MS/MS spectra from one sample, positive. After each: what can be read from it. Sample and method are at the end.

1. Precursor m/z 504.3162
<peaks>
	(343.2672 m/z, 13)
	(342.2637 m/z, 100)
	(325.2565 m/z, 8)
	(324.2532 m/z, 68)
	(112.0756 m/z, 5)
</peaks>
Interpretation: Best ion formula, uncertain: C25H46NO9+. Estimated probability 0.78. RT = 209 s.
Peaks: 342.2637 = C19H36NO4+; 324.2532 = C19H34NO3+; 112.0756 = C6H10NO+

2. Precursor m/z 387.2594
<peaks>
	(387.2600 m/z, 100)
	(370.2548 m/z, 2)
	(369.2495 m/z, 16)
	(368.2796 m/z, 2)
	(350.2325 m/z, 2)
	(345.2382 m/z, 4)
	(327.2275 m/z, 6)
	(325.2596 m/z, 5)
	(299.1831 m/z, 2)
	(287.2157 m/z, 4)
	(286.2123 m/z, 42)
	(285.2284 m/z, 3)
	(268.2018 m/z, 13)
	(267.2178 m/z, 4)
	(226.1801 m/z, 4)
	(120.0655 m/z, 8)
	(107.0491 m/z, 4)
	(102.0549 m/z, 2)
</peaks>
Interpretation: Losses from the precursor: H2O to 369.2495. Ranked ion formulas (unconfirmed): C18H35N4O5+ (89% of fragment height). Top candidate: [M+H]+ of C18H34N4O5. Under C18H35N4O5+: main product ions: 369.2495 C18H33N4O4+, 345.2382 C17H33N2O5+, 327.2275 C17H31N2O4+, 325.2596 C17H33N4O2+, 286.2123 C14H28N3O3+, 285.2284 C14H29N4O2+, 268.2018 C14H26N3O2+, 267.2178 C14H27N4O+, 226.1801 C13H24NO2+, 120.0655 C4H10NO3+, 107.0491 C7H7O+, 102.0549 C4H8NO2+. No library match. RT = 218 s

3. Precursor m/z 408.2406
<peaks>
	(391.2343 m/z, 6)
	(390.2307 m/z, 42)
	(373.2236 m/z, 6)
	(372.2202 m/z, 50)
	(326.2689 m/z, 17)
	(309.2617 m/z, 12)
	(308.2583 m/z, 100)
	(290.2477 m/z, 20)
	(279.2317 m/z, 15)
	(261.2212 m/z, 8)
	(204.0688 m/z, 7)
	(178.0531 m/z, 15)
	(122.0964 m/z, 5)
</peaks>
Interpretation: Losses from the precursor: H2O to 390.2307, 2 H2O to 372.2202. Ranked ion formulas (unconfirmed): C19H38NO6S+ (72% of fragment height); C21H35N3O3P+ (75% of fragment height). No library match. RT = 215 s

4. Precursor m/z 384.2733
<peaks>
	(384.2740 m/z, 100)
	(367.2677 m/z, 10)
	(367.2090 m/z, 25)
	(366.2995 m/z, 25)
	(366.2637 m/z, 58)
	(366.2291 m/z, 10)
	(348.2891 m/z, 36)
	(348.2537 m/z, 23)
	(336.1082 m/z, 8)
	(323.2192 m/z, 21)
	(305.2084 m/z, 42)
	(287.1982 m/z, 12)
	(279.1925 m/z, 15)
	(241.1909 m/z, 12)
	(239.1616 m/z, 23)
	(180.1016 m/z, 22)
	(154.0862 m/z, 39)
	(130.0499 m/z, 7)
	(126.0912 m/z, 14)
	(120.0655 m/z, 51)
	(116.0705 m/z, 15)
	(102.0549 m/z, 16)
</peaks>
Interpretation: Best ion formula, uncertain: C21H38NO5+. Estimated probability 0.85. RT = 220 s.
Peaks: 384.2740 = precursor; 366.2637 = C21H36NO4+; 348.2537 = C21H34NO3+; 180.1016 = C10H14NO2+; 154.0862 = C8H12NO2+; 130.0499 = C5H8NO3+; 126.0912 = C7H12NO+; 120.0655 = C4H10NO3+; 116.0705 = C5H10NO2+; 102.0549 = C4H8NO2+

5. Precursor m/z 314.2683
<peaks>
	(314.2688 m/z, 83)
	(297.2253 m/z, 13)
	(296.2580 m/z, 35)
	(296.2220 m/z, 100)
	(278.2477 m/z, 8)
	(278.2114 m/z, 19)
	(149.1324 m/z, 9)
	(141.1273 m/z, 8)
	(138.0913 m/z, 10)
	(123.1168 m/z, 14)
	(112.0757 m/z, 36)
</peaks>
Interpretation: C18H36NO3+; most likely C18H35NO3 as [M+H]+. No structure assigned. RT = 192 s

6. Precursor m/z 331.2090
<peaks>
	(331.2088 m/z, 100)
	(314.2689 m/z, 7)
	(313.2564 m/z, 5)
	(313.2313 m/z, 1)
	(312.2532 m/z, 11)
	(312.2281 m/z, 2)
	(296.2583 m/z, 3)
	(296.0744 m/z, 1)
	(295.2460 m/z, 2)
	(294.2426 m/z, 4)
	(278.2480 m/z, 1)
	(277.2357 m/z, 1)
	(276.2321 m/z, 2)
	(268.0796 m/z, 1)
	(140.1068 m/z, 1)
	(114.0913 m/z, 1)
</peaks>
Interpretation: Ion formula C15H32NaO6+; adduct and structure open. Another ion of the same compound would help confirm this. RT = 208 s

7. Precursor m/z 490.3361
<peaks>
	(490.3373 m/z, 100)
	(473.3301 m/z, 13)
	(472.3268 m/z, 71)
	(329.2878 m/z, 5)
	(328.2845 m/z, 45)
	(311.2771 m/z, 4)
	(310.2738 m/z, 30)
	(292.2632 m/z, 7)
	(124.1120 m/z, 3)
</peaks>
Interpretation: C25H48NO8+; most likely C25H47NO8 as [M+H]+. No structure assigned. Estimated probability 0.89. RT = 215 s.
Peaks: 490.3373 = precursor; 472.3268 = C25H46NO7+; 328.2845 = C19H38NO3+; 310.2738 = C19H36NO2+; 292.2632 = C19H34NO+; 124.1120 = C8H14N+

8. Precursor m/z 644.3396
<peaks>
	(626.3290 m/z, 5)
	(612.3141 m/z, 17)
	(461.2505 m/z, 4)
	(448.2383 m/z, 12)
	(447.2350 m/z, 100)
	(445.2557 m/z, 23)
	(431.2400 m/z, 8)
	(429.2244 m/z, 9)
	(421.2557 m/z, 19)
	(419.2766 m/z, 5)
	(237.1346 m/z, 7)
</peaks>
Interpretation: Losses from the precursor: CH4O to 612.3141. Ranked ion formulas (unconfirmed): C30H50N3O12+ (94% of fragment height). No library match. RT = 210 s

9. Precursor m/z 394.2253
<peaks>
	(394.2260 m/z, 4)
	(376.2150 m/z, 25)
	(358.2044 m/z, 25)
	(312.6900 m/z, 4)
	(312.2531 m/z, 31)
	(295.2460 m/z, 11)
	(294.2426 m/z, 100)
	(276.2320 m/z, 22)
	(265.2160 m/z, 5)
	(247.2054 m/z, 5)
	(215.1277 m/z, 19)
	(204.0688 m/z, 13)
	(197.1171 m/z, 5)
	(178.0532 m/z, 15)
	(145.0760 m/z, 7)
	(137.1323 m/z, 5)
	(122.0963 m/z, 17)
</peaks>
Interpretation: Losses from the precursor: H2O to 376.2150, 2 H2O to 358.2044. Fragments with one fitting formula: 145.0760 C9H9N2+, 137.1323 C10H17+, 122.0963 C8H12N+. Ranked ion formulas (unconfirmed): C18H36NO6S+ (77% of fragment height). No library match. RT = 209 s

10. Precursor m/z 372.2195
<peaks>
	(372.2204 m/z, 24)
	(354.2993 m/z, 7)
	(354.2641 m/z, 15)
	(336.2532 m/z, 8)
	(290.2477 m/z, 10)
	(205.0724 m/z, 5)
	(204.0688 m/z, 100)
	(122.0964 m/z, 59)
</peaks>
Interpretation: Fragments with one fitting formula: 122.0964 C8H12N+. Ranked ion formulas (unconfirmed): C19H34NO4S+ (60% of fragment height). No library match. RT = 201 s

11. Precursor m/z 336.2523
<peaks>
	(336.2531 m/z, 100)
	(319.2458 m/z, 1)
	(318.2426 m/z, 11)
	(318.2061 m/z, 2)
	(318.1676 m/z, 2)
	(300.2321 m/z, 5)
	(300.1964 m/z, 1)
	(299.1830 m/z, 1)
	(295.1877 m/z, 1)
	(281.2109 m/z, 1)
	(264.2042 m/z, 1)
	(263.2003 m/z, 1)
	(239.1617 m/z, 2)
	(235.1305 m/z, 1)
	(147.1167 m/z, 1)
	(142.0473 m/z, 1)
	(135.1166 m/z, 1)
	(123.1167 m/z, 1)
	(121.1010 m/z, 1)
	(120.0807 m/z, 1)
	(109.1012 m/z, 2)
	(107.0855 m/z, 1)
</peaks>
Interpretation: Ion formula C18H35NNaO3+; adduct and structure open. Another ion of the same compound would help confirm this. RT = 216 s

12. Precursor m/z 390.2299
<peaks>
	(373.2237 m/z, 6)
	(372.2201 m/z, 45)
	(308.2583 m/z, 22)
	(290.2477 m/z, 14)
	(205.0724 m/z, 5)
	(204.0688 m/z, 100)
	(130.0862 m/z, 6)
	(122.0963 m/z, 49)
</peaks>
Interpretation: Losses from the precursor: H2O to 372.2201. Ranked ion formulas (unconfirmed): C19H36NO5S+ (78% of fragment height). Top candidate: [M+H]+ of C19H35NO5S. Under C19H36NO5S+: peaks explained: 372.2201 C19H34NO4S+, 308.2583 C19H34NO2+, 290.2477 C19H32NO+, 204.0688 C8H14NO3S+, 130.0862 C6H12NO2+, 122.0963 C8H12N+. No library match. RT = 216 s

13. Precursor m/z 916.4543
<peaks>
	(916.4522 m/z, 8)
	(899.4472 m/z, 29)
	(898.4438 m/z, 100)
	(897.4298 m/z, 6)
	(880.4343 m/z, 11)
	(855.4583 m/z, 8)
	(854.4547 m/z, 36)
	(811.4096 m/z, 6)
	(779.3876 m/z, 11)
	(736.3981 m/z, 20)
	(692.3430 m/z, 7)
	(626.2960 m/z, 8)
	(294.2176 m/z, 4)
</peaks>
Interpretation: Losses from the precursor: H2O to 898.4438, 2 H2O to 880.4343. Formula: undetermined. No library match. RT = 208 s

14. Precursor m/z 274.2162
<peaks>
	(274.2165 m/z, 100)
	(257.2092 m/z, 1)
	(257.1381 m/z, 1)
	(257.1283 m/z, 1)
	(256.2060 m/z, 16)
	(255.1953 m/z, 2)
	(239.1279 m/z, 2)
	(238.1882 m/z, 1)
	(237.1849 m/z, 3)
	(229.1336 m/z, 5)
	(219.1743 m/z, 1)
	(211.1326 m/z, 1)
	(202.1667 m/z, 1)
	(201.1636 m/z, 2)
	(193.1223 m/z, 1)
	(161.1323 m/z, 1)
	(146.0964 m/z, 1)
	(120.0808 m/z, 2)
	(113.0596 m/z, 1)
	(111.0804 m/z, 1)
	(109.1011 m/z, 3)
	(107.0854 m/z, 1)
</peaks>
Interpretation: C18H28NO+; most likely C18H27NO as [M+H]+. No structure assigned. Estimated probability 0.76. RT = 188 s.
Peaks: 274.2165 = precursor; 256.2060 = C18H26N+; 219.1743 = C15H23O+; 201.1636 = C15H21+; 161.1323 = C12H17+; 146.0964 = C10H12N+; 120.0808 = C8H10N+; 111.0804 = C7H11O+; 109.1011 = C8H13+; 107.0854 = C8H11+

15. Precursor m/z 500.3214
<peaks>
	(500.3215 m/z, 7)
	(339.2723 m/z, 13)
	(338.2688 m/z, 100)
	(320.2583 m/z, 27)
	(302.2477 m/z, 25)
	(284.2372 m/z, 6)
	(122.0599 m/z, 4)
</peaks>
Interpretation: Best ion formula, uncertain: C26H46NO8+. Estimated probability 0.80. RT = 212 s.
Peaks: 500.3215 = precursor; 338.2688 = C20H36NO3+; 320.2583 = C20H34NO2+; 302.2477 = C20H32NO+; 122.0599 = C7H8NO+

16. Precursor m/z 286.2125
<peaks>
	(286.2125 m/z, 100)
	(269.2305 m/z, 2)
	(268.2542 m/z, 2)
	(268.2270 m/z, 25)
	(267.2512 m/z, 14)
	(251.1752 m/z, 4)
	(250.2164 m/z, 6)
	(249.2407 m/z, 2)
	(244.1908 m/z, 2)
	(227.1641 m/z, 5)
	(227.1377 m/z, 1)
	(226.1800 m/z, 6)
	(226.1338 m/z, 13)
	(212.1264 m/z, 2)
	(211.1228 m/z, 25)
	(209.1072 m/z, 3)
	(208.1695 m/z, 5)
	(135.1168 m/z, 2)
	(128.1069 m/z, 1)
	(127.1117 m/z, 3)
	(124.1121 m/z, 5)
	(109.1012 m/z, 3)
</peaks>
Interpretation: Ion formula C14H28N3O3+; adduct and structure open. A better scan would help confirm this. RT = 189 s

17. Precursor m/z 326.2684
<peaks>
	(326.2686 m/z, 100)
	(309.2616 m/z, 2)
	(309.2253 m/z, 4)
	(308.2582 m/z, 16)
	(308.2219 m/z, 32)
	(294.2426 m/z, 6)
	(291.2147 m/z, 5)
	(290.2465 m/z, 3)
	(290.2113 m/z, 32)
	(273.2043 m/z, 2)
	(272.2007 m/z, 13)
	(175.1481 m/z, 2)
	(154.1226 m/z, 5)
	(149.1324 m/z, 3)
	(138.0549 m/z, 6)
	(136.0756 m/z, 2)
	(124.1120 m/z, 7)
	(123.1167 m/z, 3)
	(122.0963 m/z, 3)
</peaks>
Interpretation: C19H36NO3+; most likely C19H35NO3 as [M+H]+. No structure assigned. RT = 195 s

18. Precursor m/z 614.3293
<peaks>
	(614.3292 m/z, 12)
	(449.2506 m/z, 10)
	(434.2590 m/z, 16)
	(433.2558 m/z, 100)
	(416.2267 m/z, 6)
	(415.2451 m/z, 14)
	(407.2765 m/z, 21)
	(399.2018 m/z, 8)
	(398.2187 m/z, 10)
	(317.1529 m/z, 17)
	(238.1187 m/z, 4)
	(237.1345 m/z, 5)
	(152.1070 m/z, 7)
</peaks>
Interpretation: Best ion formula, uncertain: C30H44N7O7+. Estimated probability 0.54. RT = 202 s.
Peaks: 614.3292 = precursor; 449.2506 = C21H33N6O5+; 433.2558 = C21H33N6O4+; 399.2018 = C21H27N4O4+; 317.1529 = C22H21O2+; 238.1187 = C11H16N3O3+; 152.1070 = C9H14NO+

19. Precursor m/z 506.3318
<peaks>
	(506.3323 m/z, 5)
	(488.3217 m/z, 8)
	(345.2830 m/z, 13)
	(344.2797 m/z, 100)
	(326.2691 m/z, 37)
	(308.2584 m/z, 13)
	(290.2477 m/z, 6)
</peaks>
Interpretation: Best ion formula, uncertain: C25H48NO9+. Estimated probability 0.70. RT = 214 s.
Peaks: 506.3323 = precursor; 488.3217 = C25H46NO8+; 344.2797 = C19H38NO4+; 326.2691 = C19H36NO3+; 308.2584 = C19H34NO2+

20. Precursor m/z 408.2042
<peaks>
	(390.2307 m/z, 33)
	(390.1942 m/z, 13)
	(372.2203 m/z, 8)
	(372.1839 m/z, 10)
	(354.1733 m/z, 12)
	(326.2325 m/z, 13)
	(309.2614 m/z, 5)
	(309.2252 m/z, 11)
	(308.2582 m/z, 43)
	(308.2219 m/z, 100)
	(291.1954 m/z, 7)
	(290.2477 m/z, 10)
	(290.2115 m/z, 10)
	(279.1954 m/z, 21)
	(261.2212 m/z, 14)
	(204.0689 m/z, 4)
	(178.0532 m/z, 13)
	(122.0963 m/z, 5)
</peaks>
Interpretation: Losses from the precursor: H2O to 390.1942, 3 H2O to 354.1733. Fragments with one fitting formula: 122.0963 C8H12N+. Formula: undetermined. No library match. RT = 195 s

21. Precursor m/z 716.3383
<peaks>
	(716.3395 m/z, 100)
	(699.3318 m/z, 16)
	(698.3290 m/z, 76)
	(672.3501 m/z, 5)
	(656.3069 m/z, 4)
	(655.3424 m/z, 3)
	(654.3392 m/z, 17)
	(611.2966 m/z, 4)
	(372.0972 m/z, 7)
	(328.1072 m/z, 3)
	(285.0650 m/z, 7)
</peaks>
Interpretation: Losses from the precursor: H2O to 698.3290. Formula: undetermined. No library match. RT = 211 s

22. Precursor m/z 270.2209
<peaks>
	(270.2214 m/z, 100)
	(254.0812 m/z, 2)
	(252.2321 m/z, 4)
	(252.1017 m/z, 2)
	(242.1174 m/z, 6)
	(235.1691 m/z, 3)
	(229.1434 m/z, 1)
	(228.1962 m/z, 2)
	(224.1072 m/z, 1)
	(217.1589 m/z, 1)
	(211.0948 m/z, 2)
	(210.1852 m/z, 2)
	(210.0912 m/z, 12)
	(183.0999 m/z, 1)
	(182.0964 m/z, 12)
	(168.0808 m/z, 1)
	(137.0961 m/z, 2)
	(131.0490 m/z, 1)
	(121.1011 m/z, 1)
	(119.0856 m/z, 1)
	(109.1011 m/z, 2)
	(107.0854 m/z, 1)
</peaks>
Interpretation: Best ion formula, uncertain: C19H28N+. Another ion of the same compound would help confirm this. RT = 198 s

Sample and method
Organism or sample type: Streptomyces sp.
Mass spectrometer: Q Exactive
Study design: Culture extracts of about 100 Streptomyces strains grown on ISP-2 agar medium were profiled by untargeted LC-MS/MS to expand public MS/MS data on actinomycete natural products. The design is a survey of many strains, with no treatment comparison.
Sample: extract: methanol; method: C18 reversed phase, positive mode DDA, Q Exactive; medium: ISP-2 agar; time: 14 days; material: culture extract
Project: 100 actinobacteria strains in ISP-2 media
